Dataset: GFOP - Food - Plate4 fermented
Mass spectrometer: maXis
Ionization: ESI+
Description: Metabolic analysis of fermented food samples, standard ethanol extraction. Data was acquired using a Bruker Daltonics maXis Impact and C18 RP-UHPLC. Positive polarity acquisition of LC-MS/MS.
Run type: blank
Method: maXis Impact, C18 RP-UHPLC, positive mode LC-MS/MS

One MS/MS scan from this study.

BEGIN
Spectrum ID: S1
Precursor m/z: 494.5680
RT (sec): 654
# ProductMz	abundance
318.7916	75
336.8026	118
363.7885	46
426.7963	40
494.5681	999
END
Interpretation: Likely inorganic or metal-containing ion. (p = 0.80)
